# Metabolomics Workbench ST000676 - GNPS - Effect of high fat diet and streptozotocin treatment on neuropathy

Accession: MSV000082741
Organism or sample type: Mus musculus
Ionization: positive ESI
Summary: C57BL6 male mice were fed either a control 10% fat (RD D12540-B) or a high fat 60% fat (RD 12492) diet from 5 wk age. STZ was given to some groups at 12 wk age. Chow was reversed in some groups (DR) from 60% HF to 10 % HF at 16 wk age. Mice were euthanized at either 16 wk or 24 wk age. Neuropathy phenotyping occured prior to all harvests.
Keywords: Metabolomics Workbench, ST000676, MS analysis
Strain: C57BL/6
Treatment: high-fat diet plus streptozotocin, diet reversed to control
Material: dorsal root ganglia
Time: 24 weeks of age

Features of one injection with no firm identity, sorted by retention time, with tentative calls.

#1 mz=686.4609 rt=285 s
149.023 (25, C8H5O3+), 167.034 (8, C8H7O4+), 205.090 (6), 261.142 (2), 279.160 (33, C16H23O4+), 284.299 (3), 296.182 (2), 296.332 (11, C20H42N+), 391.281 (100, C24H39O4+), 408.318 (3), 645.296 (25), 686.457 (17, precursor)
Annotation: Best ion formula, uncertain: C40H64NO8+. This ion alone may not settle the call.

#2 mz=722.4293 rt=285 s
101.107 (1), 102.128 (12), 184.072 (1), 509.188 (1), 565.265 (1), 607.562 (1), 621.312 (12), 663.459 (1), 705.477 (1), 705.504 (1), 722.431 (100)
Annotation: Fragments with one fitting formula: 102.128 C6H16N+, 101.107 C5H13N2+. No formula scored well. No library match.

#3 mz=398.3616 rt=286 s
59.062 (2), 83.053 (1), 254.285 (4, C17H36N+), 270.278 (1, C17H36NO+), 282.313 (20, C19H40N+), 294.277 (1, C19H36NO+), 312.331 (1), 322.348 (1, C22H44N+ (loss of C2H4O3)), 324.320 (1), 338.360 (1), 339.350 (1), 340.344 (1), 340.359 (2, C22H46NO+ (loss of C2H2O2)), 342.337 (16, C21H44NO2+ (loss of C3H4O)), 352.355 (2, C23H46NO+ (loss of CH2O2)), 352.381 (1), 363.331 (1), 366.369 (2), 380.365 (2), 380.394 (5), 381.371 (20), 398.365 (100, precursor)
Annotation: Ion C24H48NO3+, likely [M+H]+ of C24H47NO3; structure open. This scan alone may not settle the call.

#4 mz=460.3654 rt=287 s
69.048 (2), 159.064 (27, C7H11O4+), 267.268 (3, C18H35O+), 284.298 (2), 302.142 (5), 347.186 (3), 348.185 (2), 367.193 (2), 372.326 (20), 377.228 (2), 378.187 (2), 383.314 (63, C23H43O4+ (loss of C2H7NO2)), 386.331 (5), 389.352 (2), 404.238 (4), 419.322 (2), 425.253 (2), 425.337 (10), 443.293 (3), 443.346 (5), 443.398 (17), 460.365 (100, precursor)
Annotation: Best ion formula, uncertain: C25H50NO6+.

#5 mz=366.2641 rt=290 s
88.113 (100, C5H14N+), 279.089 (3), 280.301 (3), 284.293 (4), 366.264 (25, precursor)
Annotation: Best ion formula, uncertain: C21H36NO4+.

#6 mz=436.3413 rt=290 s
71.087 (8), 85.101 (4, C6H13+), 111.090 (5), 127.142 (3), 135.073 (3), 149.023 (51, C8H5O3+), 167.034 (8, C8H7O4+), 181.086 (2), 227.130 (4), 261.052 (2), 275.168 (8), 279.160 (8, C16H23O4+), 293.175 (2, C17H25O4+), 377.124 (4), 378.356 (4), 391.284 (43, C24H39O4+ (loss of C2H7N)), 400.335 (2), 418.393 (3), 419.280 (3), 419.321 (57), 419.394 (8), 436.343 (100, precursor)
Annotation: Ion C26H46NO4+, likely [M+NH4]+ of C26H42O4; structure open. Class: Benzene and substituted derivatives. This scan alone may not settle the call.

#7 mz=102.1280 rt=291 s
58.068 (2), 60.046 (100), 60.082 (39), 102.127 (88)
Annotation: Ion C6H16N+, likely [M+H]+ of C6H15N; structure open.

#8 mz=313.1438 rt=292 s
57.072 (5), 85.102 (2), 91.055 (75, C7H7+), 149.022 (100, C8H5O3+), 205.085 (30, C12H13O3+), 211.023 (2), 239.069 (7, C15H11O3+ (loss of C4H10O)), 296.215 (3), 313.145 (51, precursor)
Annotation: Likely Benzyl butyl phthalate, CCCCOC(=O)c1ccccc1C(=O)OCc1ccccc1 or a close isomer (C19H20O4, [M+H]+). Class: Benzene and substituted derivatives.
Ranked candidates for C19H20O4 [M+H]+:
- Benzyl butyl phthalate, CCCCOC(=O)c1ccccc1C(=O)OCc1ccccc1, p=0.72
- none of these, p=0.28

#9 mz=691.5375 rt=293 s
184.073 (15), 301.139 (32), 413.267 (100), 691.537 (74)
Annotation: Formula candidates: C37H76N2O7P+, score 0.20. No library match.

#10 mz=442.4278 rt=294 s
59.068 (3), 88.112 (7, C5H14N+), 93.071 (2, C7H9+), 102.128 (3, C6H16N+), 111.076 (1), 155.069 (2), 268.297 (2), 282.316 (5, C19H40N+), 285.301 (4), 298.310 (2, C19H40NO+), 327.297 (2), 354.369 (2), 354.385 (2), 355.367 (3), 355.380 (15), 379.402 (2), 407.386 (2, C27H51O2+ (loss of H2O + NH3)), 424.378 (5), 424.412 (29, C27H54NO2+ (loss of H2O)), 425.358 (2), 425.382 (9), 442.425 (100, precursor)
Annotation: Composition C27H56NO3+; not identified further. This scan alone may not settle the call.

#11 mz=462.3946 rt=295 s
171.136 (1), 254.285 (38, C17H36N+), 271.318 (3), 277.118 (5), 280.303 (1), 296.297 (9), 324.329 (3), 333.181 (2), 341.012 (2), 389.260 (1), 427.291 (2), 427.375 (3), 429.075 (1), 429.092 (4), 444.385 (66, C29H50NO2+ (loss of H2O)), 445.115 (5), 445.141 (2), 445.296 (2), 445.402 (2), 462.395 (100, precursor)
Annotation: Best ion formula, uncertain: C29H52NO3+. This ion alone may not settle the call.

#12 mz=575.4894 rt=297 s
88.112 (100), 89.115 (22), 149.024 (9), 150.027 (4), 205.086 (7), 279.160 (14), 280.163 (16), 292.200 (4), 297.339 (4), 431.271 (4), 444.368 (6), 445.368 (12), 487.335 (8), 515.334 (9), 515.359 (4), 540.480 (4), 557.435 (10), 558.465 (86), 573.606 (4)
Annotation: Mass differences fit NH3 to 558.465. Formula candidates: C34H63N4O3+, score 0.61. Assuming C34H63N4O3+: assigned ions: 558.465 C34H60N3O3+, 445.368 C29H49O3+, 280.163 C14H22N3O3+, 205.086 C12H13O3+, 149.024 C8H5O3+, 88.112 C5H14N+. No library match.

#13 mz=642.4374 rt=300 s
105.069 (9, C8H9+), 239.234 (2), 385.285 (2), 385.303 (3), 505.342 (4), 625.409 (100, C38H57O7+ (loss of NH3)), 642.438 (79, precursor)
Annotation: Best ion formula, uncertain: C38H60NO7+.
Ranked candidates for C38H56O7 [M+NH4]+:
- CCCCCCCCCCCCCCCC(=O)OCC(O)C1OC(c2ccc(C)cc2)OC2COC(c3ccc(C)cc3)OC21 (in silico), p=0.10
- none of these, p=0.90

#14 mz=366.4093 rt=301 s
88.113 (100, C5H14N+), 279.093 (3), 284.292 (2), 284.331 (9, C19H42N+ (loss of C6H10)), 366.409 (48, precursor)
Annotation: Best ion formula, uncertain: C25H52N+.

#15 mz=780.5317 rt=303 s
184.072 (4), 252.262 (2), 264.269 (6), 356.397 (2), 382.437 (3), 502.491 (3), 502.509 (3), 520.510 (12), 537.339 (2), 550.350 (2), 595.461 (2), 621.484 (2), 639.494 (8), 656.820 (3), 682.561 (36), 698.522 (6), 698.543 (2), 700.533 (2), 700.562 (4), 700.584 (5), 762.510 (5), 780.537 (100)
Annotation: Mass differences fit HPO3 to 700.562. No formula scored well. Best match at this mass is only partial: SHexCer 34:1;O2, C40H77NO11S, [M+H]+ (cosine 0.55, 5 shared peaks).
